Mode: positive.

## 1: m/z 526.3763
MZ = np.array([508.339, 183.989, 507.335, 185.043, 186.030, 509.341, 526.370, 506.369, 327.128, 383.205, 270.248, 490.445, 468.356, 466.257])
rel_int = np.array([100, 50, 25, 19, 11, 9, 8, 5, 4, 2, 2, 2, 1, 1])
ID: Best ion formula, uncertain: C26H55NO7P+. What was isolated is the M+2 isotope of that ion. RT 525 s.

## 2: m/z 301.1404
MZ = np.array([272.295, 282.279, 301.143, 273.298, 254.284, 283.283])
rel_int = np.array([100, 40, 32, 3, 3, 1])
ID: Ion formula C16H22NaO4+; adduct and structure open. Another ion of the same compound would help confirm this. RT 528 s.

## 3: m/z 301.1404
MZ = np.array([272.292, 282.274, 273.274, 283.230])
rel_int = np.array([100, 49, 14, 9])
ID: Best ion formula, uncertain: C16H22NaO4+. Much of the strong signal is not assigned to this ion. RT 528 s.

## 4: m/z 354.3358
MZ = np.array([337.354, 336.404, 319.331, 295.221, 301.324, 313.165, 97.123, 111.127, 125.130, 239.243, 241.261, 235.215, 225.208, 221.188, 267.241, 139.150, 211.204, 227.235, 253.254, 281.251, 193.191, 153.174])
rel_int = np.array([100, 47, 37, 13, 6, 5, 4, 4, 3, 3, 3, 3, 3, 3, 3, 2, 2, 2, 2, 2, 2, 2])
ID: Best ion formula, uncertain: C22H44NO2+. Much of the strong signal is not assigned to this ion. RT 529 s.

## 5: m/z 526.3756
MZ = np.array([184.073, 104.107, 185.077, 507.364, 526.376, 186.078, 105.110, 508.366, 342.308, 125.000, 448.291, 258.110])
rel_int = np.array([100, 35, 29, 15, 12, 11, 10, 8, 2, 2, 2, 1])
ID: Best ion formula, uncertain: C26H55NO7P+. Class: Glycerophospholipids. What was isolated is the M+2 isotope of that ion. RT 535 s.

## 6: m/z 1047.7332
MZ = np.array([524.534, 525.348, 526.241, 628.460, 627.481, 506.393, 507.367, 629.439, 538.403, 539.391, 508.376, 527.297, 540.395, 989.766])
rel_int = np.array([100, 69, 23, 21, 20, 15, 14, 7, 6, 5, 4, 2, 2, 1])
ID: Ion formula C52H109N2O14P2+; adduct and structure open. This scan alone may not settle the call. Much of the strong signal is not assigned to this ion. RT 537 s.

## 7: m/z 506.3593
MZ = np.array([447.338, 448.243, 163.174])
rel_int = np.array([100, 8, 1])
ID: Ion formula C26H53NO6P+; adduct and structure open. This scan alone may not settle the call. RT 538 s.

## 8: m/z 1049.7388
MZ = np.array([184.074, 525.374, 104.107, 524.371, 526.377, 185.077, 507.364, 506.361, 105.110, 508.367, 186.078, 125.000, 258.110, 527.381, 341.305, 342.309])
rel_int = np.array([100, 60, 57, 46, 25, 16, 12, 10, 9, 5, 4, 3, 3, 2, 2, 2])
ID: Ion formula C52H109N2O14P2+; adduct and structure open. What was isolated is the M+2 isotope of that ion. RT 538 s.

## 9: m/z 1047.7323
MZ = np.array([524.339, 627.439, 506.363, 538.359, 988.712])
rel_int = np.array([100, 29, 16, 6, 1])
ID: Ion formula C52H109N2O14P2+; adduct and structure open. This scan alone may not settle the call. Much of the strong signal is not assigned to this ion. RT 544 s.

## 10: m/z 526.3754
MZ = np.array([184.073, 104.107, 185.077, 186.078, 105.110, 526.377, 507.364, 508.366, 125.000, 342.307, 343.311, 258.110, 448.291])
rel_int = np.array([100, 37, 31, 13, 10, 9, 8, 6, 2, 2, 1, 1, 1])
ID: Best ion formula, uncertain: C26H55NO7P+. What was isolated is the M+2 isotope of that ion. RT 544 s.

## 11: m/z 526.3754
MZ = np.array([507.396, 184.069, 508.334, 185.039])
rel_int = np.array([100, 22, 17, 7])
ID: Best ion formula, uncertain: C26H55NO7P+. What was isolated is the M+2 isotope of that ion. RT 544 s.

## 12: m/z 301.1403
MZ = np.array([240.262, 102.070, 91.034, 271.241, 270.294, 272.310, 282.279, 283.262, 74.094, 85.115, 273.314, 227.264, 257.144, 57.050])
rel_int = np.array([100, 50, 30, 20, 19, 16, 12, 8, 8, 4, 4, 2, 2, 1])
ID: Best ion formula, uncertain: C16H22NaO4+. This scan alone may not settle the call. Much of the strong signal is not assigned to this ion. RT 548 s.

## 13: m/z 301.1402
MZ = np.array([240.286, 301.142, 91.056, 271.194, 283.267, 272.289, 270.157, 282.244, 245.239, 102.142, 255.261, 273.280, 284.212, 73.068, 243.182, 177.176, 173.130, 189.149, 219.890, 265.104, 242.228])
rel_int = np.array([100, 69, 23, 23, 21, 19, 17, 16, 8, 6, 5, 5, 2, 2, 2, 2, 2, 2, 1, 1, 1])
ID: Best ion formula, uncertain: C16H22NaO4+. This scan alone may not settle the call. RT 559 s.

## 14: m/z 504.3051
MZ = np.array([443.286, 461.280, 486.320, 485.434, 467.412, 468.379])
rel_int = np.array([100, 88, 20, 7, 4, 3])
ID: Best ion formula, uncertain: C23H48NNaO7P+. This scan alone may not settle the call. Much of the strong signal is not assigned to this ion. RT 560 s.

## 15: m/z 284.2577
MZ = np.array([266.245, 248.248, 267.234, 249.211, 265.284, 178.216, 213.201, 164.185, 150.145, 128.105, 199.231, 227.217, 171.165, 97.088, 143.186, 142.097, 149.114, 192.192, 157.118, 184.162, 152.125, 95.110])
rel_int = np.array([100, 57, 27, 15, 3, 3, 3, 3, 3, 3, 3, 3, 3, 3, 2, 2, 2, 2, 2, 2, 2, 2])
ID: Best ion formula, uncertain: C17H34NO2+. RT 561 s.

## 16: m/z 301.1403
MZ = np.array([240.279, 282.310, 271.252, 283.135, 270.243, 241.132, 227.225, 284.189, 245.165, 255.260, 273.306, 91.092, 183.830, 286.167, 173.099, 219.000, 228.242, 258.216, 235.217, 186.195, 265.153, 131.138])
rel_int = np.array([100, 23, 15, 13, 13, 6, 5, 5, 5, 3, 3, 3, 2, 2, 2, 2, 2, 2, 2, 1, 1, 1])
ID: Best ion formula, uncertain: C16H22NaO4+. This scan alone may not settle the call. RT 570 s.

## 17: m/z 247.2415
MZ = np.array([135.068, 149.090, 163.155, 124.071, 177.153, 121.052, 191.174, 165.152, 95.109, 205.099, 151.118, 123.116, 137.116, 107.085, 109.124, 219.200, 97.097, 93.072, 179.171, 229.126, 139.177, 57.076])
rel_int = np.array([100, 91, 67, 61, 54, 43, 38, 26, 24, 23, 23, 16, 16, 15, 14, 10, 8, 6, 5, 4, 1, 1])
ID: Best ion formula, uncertain: C18H31+. This scan alone may not settle the call. Much of the strong signal is not assigned to this ion. RT 572 s.

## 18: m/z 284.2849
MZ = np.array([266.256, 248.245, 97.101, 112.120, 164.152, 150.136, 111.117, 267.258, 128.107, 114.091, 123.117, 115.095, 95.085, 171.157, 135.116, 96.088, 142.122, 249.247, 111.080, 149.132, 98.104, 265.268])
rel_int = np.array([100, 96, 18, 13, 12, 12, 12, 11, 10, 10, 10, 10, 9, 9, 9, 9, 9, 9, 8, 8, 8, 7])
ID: Unassigned. RT 572 s.

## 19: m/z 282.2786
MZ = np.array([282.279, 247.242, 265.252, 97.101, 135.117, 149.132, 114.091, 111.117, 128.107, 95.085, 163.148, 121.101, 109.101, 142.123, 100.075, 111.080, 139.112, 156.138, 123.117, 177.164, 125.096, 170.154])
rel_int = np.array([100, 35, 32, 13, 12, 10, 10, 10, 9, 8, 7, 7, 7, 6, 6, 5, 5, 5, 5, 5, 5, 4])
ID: Peaks explained: 265.252 C18H33O+, 247.242 C18H31+, 135.117 C10H15+, 97.101 C7H13+. A weak lead: FA 18:1 amide, C18H35NO, [M+H]+. RT 576 s.

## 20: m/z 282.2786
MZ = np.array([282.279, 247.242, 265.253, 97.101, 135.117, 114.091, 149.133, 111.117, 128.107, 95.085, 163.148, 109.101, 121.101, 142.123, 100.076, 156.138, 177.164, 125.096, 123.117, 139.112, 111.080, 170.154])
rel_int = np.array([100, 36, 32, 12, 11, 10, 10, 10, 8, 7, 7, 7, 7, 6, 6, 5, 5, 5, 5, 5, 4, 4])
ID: Main product ions: 265.253 C18H33O+, 247.242 C18H31+. A weak lead: FA 18:1 amide, C18H35NO, [M+H]+. RT 584 s.

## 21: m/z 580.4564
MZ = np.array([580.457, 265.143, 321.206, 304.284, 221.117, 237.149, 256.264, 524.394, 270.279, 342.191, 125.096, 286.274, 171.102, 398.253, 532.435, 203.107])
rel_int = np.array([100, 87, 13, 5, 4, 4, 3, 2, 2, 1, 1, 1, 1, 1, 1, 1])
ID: Best ion formula, uncertain: C34H62NO6+. This scan alone may not settle the call. RT 590 s.

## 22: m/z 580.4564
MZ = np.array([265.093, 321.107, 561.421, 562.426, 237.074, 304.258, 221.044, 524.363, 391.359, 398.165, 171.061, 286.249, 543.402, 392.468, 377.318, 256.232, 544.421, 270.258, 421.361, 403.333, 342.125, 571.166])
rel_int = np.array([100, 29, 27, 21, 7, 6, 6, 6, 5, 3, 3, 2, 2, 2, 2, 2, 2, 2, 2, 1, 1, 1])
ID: Best ion formula, uncertain: C34H62NO6+. This scan alone may not settle the call. RT 591 s.

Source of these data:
Organism or sample type: Homo sapiens
This injection: method: LC-MS positive mode, Orbitrap Velos, CSH column; extract: modified Folch chloroform/methanol; material: plasma
Data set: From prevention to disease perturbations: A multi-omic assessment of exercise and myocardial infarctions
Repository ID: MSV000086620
